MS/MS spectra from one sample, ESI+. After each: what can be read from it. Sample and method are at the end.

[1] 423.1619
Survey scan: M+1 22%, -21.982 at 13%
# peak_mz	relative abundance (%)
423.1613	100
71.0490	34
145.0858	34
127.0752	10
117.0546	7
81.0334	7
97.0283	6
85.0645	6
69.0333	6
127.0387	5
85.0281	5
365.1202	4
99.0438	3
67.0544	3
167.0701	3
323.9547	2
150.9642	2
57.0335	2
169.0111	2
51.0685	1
Tentative formulas, best first: C19H28NaO9+ (score 0.65, explains 88%). If right, neutral C19H28O9, [M+Na]+. Assuming C19H28NaO9+: main product ions: 365.1202 C16H22NaO8+, 169.0111 C5H6NaO5+, 167.0701 C9H11O3+, 150.9642 C4NaO5+, 145.0858 C7H13O3+, 127.0752 C7H11O2+, 127.0387 C6H7O3+, 117.0546 C5H9O3+, 99.0438 C5H7O2+, 97.0283 C5H5O2+, 85.0645 C5H9O+, 85.0281 C4H5O2+, 81.0334 C5H5O+, 71.0490 C4H7O+, 69.0333 C4H5O+, 67.0544 C5H7+, 57.0335 C3H5O+. Retention time: 5.4 min. Collision energy 60.

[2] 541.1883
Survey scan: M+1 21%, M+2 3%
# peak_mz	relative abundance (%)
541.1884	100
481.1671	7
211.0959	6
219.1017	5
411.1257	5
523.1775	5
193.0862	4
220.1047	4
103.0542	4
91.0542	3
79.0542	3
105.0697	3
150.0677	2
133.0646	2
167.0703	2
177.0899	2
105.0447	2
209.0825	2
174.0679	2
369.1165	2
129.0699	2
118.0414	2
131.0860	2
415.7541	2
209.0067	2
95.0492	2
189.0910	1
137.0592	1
Mass differences fit H2O to 523.1775, C2H4O2 to 481.1671. By mass alone: 167.0703 C9H11O3+, 129.0699 C10H9+, 105.0697 C8H9+, 105.0447 C6H5N2+, 103.0542 C8H7+, 95.0492 C6H7O+, 91.0542 C7H7+, 79.0542 C6H7+. Commonly read as 91.0542 (benzyl or tropylium), though other structures fit. Tentative formulas, best first: C21H29N6O11+ (score 0.14, explains 96%); C17H35N4NaO12P+ (score 0.11, explains 100%). Retention time: 5.3 min. Collision energy 60.

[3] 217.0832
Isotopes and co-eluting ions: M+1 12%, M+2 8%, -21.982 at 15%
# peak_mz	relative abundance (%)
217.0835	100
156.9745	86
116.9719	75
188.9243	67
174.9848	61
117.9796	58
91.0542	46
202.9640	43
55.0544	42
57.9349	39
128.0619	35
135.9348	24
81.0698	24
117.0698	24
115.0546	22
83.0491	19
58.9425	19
Composition C11H14NaO3+; not identified further. This ion alone may not settle the call. Much of the strong signal is not assigned to this ion. Retention time: 5.4 min. Collision energy 60.

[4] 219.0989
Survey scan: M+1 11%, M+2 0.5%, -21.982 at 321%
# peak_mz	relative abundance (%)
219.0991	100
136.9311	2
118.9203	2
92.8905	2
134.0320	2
Composition C11H16NaO3+; not identified further. This ion alone may not settle the call. Retention time: 5.3 min. Collision energy 60.

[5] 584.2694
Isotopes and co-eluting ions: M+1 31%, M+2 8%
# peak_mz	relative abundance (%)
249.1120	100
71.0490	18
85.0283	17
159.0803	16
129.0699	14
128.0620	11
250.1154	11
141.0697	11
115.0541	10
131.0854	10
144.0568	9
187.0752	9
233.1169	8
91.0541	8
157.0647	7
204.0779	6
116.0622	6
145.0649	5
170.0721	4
Tentatively COc1cc(C2c3c(cc(OC)c(O)c3OC)CC(CO)C2COC2OC(C)C(O)C(O)C2O)cc(OC)c1O or a related isomer (C28H38O12, [M+NH4]+). Likely class: Lignan glycosides. Confidence 0.52. Retention time: 5.3 min. Collision energy 60.
Chance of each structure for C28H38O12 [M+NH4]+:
- 0.14 COc1cc(C2c3c(cc(OC)c(O)c3OC)CC(CO)C2COC2OC(C)C(O)C(O)C2O)cc(OC)c1O
- 0.10 COc1cc(C2c3c(cc(OC)c(O)c3OC)CC(COC3OC(C)C(O)C(O)C3O)C2CO)cc(OC)c1O
- 0.76 something else
Peak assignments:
- 71.0490 C4H7O+
- 85.0283 C4H5O2+
- 91.0541 C7H7+
- 115.0541 C9H7+
- 128.0620 C10H8+•
- 129.0699 C10H9+
- 131.0854 C10H11+
- 141.0697 C11H9+
- 145.0649 C10H9O+
- 157.0647 C11H9O+
- 159.0803 C11H11O+
- 187.0752 C12H11O2+
- 233.1169 C14H17O3+
- 249.1120 C14H17O4+

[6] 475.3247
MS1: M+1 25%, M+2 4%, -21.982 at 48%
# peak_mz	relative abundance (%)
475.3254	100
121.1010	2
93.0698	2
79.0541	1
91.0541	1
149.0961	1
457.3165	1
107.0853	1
Likely O=C1CCCCCNC(=O)CCCCCNC(=O)CCCCCNC(=O)CCCCCN1 (C24H44N4O4, [M+Na]+). Likely class: Lactams. This ion alone may not settle the call. Confidence 0.73. Retention time: 5.4 min. Collision energy 60.
Peak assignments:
- 79.0541 C6H7+
- 91.0541 C7H7+
- 93.0698 C7H9+
- 107.0853 C8H11+
- 121.1010 C9H13+
- 149.0961 C10H13O+
- 475.3254 precursor

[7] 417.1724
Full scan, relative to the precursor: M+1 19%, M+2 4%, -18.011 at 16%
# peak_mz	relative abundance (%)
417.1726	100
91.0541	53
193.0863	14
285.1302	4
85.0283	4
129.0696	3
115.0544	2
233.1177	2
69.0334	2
Tentative formulas, best first: C23H29O5S+ (score 0.59, explains 85%). Assuming C23H29O5S+: main product ions: 285.1302 C18H21OS+, 233.1177 C14H17O3+, 193.0863 C11H13O3+, 129.0696 C10H9+, 115.0544 C9H7+, 91.0541 C7H7+, 85.0283 C4H5O2+, 69.0334 C4H5O+. Retention time: 5.2 min. Collision energy 60.

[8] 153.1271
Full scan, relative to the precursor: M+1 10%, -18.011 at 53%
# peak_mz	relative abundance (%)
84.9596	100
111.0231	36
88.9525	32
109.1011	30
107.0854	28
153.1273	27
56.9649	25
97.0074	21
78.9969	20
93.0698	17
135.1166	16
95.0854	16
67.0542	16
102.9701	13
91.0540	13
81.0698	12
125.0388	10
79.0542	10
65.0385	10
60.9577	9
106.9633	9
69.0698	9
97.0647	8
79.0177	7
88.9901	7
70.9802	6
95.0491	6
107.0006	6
Likely formula C10H16O ([M+H]+, ion C10H17O+). Much of the strong signal is not assigned to this ion. Retention time: 5.3 min. Collision energy 60.

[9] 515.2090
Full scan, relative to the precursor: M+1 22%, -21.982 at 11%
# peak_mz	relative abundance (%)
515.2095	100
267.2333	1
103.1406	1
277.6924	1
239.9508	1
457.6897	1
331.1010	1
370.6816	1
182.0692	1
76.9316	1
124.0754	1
Best ion formula, uncertain: C22H36NaO12+. This scan alone may not settle the call. Retention time: 5.3 min. Collision energy 60.

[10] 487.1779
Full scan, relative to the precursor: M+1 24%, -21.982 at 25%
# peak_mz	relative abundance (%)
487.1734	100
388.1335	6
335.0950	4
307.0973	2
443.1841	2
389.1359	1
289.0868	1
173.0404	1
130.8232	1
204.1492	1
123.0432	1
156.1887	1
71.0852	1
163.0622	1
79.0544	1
By mass alone: 79.0544 C6H7+, 71.0852 C5H11+. Retention time: 5.3 min. Collision energy 60.

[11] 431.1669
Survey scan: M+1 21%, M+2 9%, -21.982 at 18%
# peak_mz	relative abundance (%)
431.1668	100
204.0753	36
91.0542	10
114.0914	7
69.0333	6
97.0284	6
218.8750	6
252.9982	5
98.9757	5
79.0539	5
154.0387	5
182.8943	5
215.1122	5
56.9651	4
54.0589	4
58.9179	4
Best ion formula, uncertain: C21H28NaO8+. This ion alone may not settle the call. Confidence 0.86. Retention time: 5.3 min. Collision energy 60.
Peak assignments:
- 69.0333 C4H5O+
- 79.0539 C6H7+
- 91.0542 C7H7+
- 97.0284 C5H5O2+
- 154.0387 C9H7NaO+•
- 204.0753 C10H13NaO3+•
- 431.1668 precursor

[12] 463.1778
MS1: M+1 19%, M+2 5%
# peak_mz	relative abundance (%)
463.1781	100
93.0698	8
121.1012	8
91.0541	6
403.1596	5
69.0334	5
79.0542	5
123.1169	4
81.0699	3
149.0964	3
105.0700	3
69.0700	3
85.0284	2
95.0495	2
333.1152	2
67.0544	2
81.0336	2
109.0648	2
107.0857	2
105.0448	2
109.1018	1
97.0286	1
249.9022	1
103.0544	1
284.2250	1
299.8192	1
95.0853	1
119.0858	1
Tentative formulas, best first: C18H32NaO12+ (score 0.61, explains 93%); C16H27N6O10+ (score 0.34, explains 90%). If right, neutral C18H32O12, [M+Na]+. Assuming C18H32NaO12+: fragment formulas: 403.1596 C18H27O10+, 333.1152 C12H22NaO9+, 149.0964 C10H13O+, 123.1169 C9H15+, 121.1012 C9H13+, 119.0858 C9H11+, 109.1018 C8H13+, 109.0648 C7H9O+, 107.0857 C8H11+, 105.0700 C8H9+, 103.0544 C8H7+, 97.0286 C5H5O2+, 95.0853 C7H11+, 95.0495 C6H7O+, 93.0698 C7H9+, 91.0541 C7H7+, 85.0284 C4H5O2+, 81.0699 C6H9+, 81.0336 C5H5O+, 79.0542 C6H7+, 69.0700 C5H9+, 69.0334 C4H5O+, 67.0544 C5H7+. Retention time: 5.4 min. Collision energy 60.

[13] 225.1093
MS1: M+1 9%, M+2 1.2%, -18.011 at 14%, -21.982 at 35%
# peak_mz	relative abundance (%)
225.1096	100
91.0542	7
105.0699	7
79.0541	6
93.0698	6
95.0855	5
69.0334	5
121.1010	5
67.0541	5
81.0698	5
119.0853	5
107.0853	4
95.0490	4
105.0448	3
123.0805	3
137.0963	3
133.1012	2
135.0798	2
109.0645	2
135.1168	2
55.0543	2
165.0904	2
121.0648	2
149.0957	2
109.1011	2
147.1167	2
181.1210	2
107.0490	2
Likely formula C10H18O4 ([M+Na]+, ion C10H18NaO4+). This scan alone may not settle the call. Confidence 0.88. Retention time: 5.4 min. Collision energy 60.
Peak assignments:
- 55.0543 C4H7+
- 67.0541 C5H7+
- 69.0334 C4H5O+
- 79.0541 C6H7+
- 81.0698 C6H9+
- 91.0542 C7H7+
- 93.0698 C7H9+
- 95.0490 C6H7O+
- 95.0855 C7H11+
- 105.0699 C8H9+
- 107.0490 C7H7O+
- 107.0853 C8H11+
- 109.0645 C7H9O+
- 109.1011 C8H13+
- 119.0853 C9H11+
- 121.0648 C8H9O+
- 121.1010 C9H13+
- 123.0805 C8H11O+
- 133.1012 C10H13+ loss of H5NaO4
- 135.0798 C9H11O+ loss of CH7NaO3
- 137.0963 C9H13O+ loss of CH5NaO3
- 149.0957 C10H13O+ loss of H5NaO3
- 165.0904 C10H13O2+ loss of H5NaO2
- 225.1096 precursor

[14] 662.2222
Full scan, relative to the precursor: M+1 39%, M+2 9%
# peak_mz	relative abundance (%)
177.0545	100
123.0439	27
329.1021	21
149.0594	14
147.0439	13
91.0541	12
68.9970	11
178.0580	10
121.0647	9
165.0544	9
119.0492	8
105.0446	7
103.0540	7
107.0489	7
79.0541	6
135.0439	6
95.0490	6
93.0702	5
Best ion formula, uncertain: C35H36NO12+. Confidence 0.66. Retention time: 5.4 min. Collision energy 60.
Peak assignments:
- 68.9970 C3HO2+
- 79.0541 C6H7+
- 91.0541 C7H7+
- 93.0702 C7H9+
- 95.0490 C6H7O+
- 103.0540 C8H7+
- 107.0489 C7H7O+
- 119.0492 C8H7O+
- 121.0647 C8H9O+
- 123.0439 C7H7O2+
- 135.0439 C8H7O2+
- 147.0439 C9H7O2+
- 149.0594 C9H9O2+
- 165.0544 C9H9O3+
- 177.0545 C10H9O3+
- 329.1021 C18H17O6+

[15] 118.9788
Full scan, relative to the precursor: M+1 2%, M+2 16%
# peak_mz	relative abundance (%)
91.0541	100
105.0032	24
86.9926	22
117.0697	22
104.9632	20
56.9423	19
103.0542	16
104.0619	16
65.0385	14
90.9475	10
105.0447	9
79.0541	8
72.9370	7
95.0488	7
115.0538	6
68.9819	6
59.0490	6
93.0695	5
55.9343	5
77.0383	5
No confident match or formula. Retention time: 5.4 min. Collision energy 60.

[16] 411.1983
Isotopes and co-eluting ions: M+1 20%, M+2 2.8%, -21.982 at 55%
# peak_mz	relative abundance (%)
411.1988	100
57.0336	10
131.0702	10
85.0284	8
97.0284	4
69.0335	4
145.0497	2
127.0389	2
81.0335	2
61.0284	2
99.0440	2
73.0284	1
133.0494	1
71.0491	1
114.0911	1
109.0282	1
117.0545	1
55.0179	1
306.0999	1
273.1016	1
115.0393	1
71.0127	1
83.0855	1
Best ion formula, uncertain: C19H32NaO8+. This scan alone may not settle the call. Confidence 0.69. Retention time: 5.2 min. Collision energy 60.
Chance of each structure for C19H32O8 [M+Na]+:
- 0.08 Dihydroroseoside, CC(C=CC1(O)C(C)CC(=O)CC1(C)C)OC1OC(CO)C(O)C(O)C1O
- 0.04 CC(C=CC12OC(CC1(C)C)CC2(C)O)OC1OC(CO)C(O)C(O)C1O
- 0.03 5a,6a-Epoxy-7E-megastigmene-3a,9e-diol 3-glucoside, CC(O)C=CC12OC1(C)CC(OC1OC(CO)C(O)C(O)C1O)CC2(C)C
- 0.85 something else
Peak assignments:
- 55.0179 C3H3O+
- 57.0336 C3H5O+
- 61.0284 C2H5O2+
- 69.0335 C4H5O+
- 71.0127 C3H3O2+
- 71.0491 C4H7O+
- 73.0284 C3H5O2+
- 81.0335 C5H5O+
- 83.0855 C6H11+
- 85.0284 C4H5O2+
- 97.0284 C5H5O2+
- 99.0440 C5H7O2+
- 109.0282 C6H5O2+
- 115.0393 C5H7O3+
- 117.0545 C5H9O3+
- 127.0389 C6H7O3+
- 131.0702 C6H11O3+
- 133.0494 C5H9O4+
- 145.0497 C6H9O4+
- 411.1988 precursor

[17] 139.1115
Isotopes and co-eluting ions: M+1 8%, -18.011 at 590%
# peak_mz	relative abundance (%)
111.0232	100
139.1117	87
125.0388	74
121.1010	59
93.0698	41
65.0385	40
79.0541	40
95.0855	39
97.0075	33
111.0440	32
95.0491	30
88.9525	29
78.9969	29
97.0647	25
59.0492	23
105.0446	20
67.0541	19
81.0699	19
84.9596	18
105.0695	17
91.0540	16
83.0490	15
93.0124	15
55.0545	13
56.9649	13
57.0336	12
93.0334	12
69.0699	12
Likely formula C9H14O ([M+H]+, ion C9H15O+). Confidence 0.73. Retention time: 5.4 min. Collision energy 60.
Peak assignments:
- 55.0545 C4H7+ loss of C5H8O
- 57.0336 C3H5O+ loss of C6H10
- 59.0492 C3H7O+ loss of C6H8
- 65.0385 C5H5+ loss of C4H10O
- 67.0541 C5H7+ loss of C4H8O
- 69.0699 C5H9+ loss of C4H6O
- 79.0541 C6H7+ loss of C3H8O
- 81.0699 C6H9+ loss of C3H6O
- 83.0490 C5H7O+ loss of C4H8
- 91.0540 C7H7+ loss of C2H8O
- 93.0698 C7H9+ loss of C2H6O
- 95.0491 C6H7O+ loss of C3H8
- 95.0855 C7H11+ loss of C2H4O
- 97.0647 C6H9O+ loss of C3H6
- 105.0695 C8H9+ loss of CH6O
- 121.1010 C9H13+ loss of H2O
- 139.1117 precursor

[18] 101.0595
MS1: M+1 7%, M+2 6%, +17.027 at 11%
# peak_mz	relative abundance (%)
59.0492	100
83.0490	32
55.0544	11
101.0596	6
Composition C5H9O2+; not identified further. Confidence 1.00. Retention time: 5.5 min. Collision energy 60.
Chance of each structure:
- 0.30 3-hydroxyisovaleric acid, CC(C)(O)CC(=O)O as [M+H-H2O]+
- 0.07 Acetylacetone, CC(=O)CC(C)=O as [M+H]+
- 0.04 CCC(=O)C(C)=O as [M+H]+
- 0.03 5-valerolactone, O=C1CCCCO1 as [M+H]+
- 0.56 something else
Peak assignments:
- 55.0544 C4H7+ loss of CH2O2
- 59.0492 C3H7O+ loss of C2H2O
- 83.0490 C5H7O+ loss of H2O
- 101.0596 precursor

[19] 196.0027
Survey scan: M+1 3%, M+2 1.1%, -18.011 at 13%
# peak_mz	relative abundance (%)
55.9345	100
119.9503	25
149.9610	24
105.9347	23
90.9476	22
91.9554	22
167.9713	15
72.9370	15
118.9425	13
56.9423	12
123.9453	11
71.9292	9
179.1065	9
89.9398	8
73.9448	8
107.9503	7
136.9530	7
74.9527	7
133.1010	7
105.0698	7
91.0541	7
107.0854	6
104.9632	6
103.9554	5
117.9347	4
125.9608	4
Reads as inorganic or metal-containing ion. Confidence 0.80. Retention time: 5.3 min. Collision energy 60.

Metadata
Organism: Quercus ilex
Instrument: Thermo Q Exactive Orbitrap
Method: positive mode
Time: day 12
Material: leaf
Treatment: control (watered, not inoculated)
This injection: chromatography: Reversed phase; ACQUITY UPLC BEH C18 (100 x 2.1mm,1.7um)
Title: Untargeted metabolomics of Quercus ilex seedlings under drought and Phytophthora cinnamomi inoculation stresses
